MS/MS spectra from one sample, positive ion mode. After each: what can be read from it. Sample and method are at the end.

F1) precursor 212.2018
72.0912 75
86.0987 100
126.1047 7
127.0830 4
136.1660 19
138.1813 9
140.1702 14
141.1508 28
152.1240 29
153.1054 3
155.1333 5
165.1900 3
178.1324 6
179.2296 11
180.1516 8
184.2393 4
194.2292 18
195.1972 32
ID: Ion formula probably C13H26NO+. Some main peaks are unassigned, so the spectrum may be mixed. Eluted at 28.6 min.

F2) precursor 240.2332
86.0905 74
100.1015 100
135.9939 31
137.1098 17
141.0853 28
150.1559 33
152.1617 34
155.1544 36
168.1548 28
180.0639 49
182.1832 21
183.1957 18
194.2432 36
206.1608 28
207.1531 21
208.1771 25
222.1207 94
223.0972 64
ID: Ion formula probably C15H30NO+. A better scan would help confirm this. Some main peaks are unassigned, so the spectrum may be mixed. Eluted at 28.6 min.

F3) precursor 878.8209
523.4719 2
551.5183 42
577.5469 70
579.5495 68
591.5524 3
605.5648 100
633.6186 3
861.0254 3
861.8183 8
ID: Ion formula probably C55H108NO6+. Eluted at 28.6 min.

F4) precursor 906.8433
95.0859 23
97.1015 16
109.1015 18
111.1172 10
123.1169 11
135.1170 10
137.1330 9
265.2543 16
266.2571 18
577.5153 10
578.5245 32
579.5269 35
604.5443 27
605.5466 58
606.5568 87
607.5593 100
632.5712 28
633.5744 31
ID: Composition C57H110NO6+; not identified further. What was isolated is the M+2 isotope of that ion. Eluted at 28.6 min.

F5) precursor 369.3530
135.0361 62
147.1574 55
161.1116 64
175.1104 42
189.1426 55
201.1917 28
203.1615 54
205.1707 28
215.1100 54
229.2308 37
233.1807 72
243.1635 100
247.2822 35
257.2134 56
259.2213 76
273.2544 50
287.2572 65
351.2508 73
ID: Composition C27H45+; not identified further. A better scan would help confirm this. Some main peaks are unassigned, so the spectrum may be mixed. Eluted at 28.6 min.

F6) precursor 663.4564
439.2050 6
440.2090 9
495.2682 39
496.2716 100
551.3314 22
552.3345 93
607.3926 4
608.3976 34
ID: [M+H]+ of C42H63O4P, probably Tris(2,4-di-tert-butylphenyl)phosphate, CC(C)(C)c1ccc(OP(=O)(Oc2ccc(C(C)(C)C)cc2C(C)(C)C)Oc2ccc(C(C)(C)C)cc2C(C)(C)C)c(C(C)(C)C)c1. Eluted at 28.6 min.

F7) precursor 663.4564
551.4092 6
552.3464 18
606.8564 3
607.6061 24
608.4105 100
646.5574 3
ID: Composition C42H64O4P+; not identified further. A better scan would help confirm this. Eluted at 28.6 min.

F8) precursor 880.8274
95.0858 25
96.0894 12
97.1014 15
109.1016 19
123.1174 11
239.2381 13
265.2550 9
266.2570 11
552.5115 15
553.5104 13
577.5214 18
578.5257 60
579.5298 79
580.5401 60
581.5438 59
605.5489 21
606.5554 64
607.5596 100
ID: Ion formula probably C55H108NO6+. What was isolated is the M+2 isotope of that ion. Eluted at 28.6 min.

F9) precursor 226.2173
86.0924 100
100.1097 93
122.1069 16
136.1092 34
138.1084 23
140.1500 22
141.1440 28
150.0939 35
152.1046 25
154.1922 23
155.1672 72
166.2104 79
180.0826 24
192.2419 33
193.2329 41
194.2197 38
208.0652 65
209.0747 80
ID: Ion formula probably C14H28NO+. Some main peaks are unassigned, so the spectrum may be mixed. Eluted at 28.6 min.

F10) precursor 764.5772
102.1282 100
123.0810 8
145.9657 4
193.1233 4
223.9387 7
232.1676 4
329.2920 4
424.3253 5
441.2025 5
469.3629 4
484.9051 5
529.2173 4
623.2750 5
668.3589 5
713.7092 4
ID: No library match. Formula: undetermined. Fragments with one fitting formula: 123.0810 C8H11O+, 102.1282 C6H16N+. Eluted at 28.6 min.

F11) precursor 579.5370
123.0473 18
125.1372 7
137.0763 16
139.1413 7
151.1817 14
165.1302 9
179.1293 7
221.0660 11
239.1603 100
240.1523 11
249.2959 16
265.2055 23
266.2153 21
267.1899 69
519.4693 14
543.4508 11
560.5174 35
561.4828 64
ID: Composition C37H71O4+; not identified further. A better scan would help confirm this. Some main peaks are unassigned, so the spectrum may be mixed. Eluted at 28.7 min.

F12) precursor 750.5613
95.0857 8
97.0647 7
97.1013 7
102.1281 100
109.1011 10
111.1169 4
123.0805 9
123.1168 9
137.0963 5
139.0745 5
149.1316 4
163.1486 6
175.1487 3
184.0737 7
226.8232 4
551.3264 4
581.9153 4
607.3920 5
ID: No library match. Formula: undetermined. Fragments with one fitting formula: 163.1486 C12H19+, 123.1168 C9H15+, 109.1011 C8H13+, 102.1281 C6H16N+, 97.1013 C7H13+, 95.0857 C7H11+. Eluted at 28.7 min.

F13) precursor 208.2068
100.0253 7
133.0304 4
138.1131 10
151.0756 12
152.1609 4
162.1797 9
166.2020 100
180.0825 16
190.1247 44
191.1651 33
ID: Ion formula probably C14H26N+. Some main peaks are unassigned, so the spectrum may be mixed. Eluted at 28.7 min.

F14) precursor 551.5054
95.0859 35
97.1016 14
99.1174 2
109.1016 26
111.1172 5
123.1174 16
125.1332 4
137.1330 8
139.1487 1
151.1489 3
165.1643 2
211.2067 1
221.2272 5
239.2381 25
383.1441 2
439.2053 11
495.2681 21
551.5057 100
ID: Composition C35H67O4+; not identified further. Estimated probability 1.00. Eluted at 28.7 min.
Peak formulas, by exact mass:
- 95.0859 = C7H11+
- 97.1016 = C7H13+
- 99.1174 = C7H15+
- 109.1016 = C8H13+
- 111.1172 = C8H15+
- 123.1174 = C9H15+
- 125.1332 = C9H17+
- 137.1330 = C10H17+
- 151.1489 = C11H19+
- 165.1643 = C12H21+
- 221.2272 = C16H29+
- 239.2381 = C16H31O+
- 551.5057 = precursor

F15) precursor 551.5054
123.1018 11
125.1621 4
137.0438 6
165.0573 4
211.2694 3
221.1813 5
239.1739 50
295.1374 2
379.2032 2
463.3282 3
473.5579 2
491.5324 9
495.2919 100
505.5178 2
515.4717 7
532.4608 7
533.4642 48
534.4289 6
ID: Composition C35H67O4+; not identified further. A better scan would help confirm this. Some main peaks are unassigned, so the spectrum may be mixed. Eluted at 28.7 min.

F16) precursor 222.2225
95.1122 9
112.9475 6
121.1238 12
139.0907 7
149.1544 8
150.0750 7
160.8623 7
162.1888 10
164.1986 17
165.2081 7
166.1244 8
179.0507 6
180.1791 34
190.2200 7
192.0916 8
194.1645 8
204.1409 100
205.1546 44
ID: Ion formula probably C15H28N+. Some main peaks are unassigned, so the spectrum may be mixed. Eluted at 28.7 min.

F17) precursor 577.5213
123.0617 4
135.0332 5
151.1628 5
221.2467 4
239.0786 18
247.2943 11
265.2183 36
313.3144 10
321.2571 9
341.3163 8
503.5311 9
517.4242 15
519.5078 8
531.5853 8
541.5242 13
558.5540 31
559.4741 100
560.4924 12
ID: Ion formula probably C37H69O4+. A better scan would help confirm this. Some main peaks are unassigned, so the spectrum may be mixed. Eluted at 28.7 min.

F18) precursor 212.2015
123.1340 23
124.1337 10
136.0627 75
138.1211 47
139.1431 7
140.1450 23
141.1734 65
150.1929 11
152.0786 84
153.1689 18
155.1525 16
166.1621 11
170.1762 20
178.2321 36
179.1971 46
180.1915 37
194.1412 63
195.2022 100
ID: Ion formula probably C13H26NO+. A better scan would help confirm this. Some main peaks are unassigned, so the spectrum may be mixed. Eluted at 28.7 min.

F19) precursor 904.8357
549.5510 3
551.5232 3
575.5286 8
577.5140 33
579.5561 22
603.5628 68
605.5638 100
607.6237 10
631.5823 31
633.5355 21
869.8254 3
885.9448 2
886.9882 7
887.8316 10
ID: Composition C57H110NO6+; not identified further. A better scan would help confirm this. Eluted at 28.7 min.

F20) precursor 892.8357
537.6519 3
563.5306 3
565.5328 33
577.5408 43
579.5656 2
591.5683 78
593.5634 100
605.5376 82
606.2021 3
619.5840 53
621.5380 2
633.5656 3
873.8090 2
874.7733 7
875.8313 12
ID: Ion formula probably C56H110NO6+. Eluted at 28.8 min.

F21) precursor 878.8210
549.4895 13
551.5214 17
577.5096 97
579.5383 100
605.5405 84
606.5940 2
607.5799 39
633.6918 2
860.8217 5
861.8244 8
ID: Ion formula probably C55H108NO6+. A better scan would help confirm this. Estimated probability 0.78. Eluted at 28.8 min.
Peak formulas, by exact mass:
- 549.4895 = C35H65O4+
- 577.5096 = C36H67NO4+•
- 579.5383 = C37H71O4+
- 605.5405 = C38H71NO4+•

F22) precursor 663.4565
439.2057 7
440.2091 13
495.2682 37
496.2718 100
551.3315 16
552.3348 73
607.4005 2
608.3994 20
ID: [M+H]+ of C42H63O4P, probably Tris(2,4-di-tert-butylphenyl)phosphate, CC(C)(C)c1ccc(OP(=O)(Oc2ccc(C(C)(C)C)cc2C(C)(C)C)Oc2ccc(C(C)(C)C)cc2C(C)(C)C)c(C(C)(C)C)c1. Eluted at 28.8 min.

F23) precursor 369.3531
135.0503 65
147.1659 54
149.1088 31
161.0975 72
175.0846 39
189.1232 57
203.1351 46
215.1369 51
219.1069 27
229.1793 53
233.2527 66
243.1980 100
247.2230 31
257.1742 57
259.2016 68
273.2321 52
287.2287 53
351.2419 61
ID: Composition C27H45+; not identified further. A better scan would help confirm this. Some main peaks are unassigned, so the spectrum may be mixed. Eluted at 28.8 min.

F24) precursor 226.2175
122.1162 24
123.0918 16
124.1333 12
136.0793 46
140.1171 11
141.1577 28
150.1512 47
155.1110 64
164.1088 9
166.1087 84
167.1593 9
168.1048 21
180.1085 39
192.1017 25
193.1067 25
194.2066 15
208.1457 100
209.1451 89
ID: Ion formula probably C14H28NO+. A better scan would help confirm this. Some main peaks are unassigned, so the spectrum may be mixed. Eluted at 28.8 min.

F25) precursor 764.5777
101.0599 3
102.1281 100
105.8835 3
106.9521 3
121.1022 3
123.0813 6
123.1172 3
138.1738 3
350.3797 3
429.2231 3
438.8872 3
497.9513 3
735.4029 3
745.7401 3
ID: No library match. Formula: undetermined. Fragments with one fitting formula: 123.0813 C8H11O+, 102.1281 C6H16N+. Eluted at 28.8 min.

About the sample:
Species: Homo sapiens
MS platform: LTQ Orbitrap Velos
Preparation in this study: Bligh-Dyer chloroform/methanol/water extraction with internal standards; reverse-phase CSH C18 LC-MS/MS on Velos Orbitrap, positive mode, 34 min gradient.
Sample metadata: treatment: mock infection; time: 24 h; strain: HEK293T-ACE2; material: cells
Study: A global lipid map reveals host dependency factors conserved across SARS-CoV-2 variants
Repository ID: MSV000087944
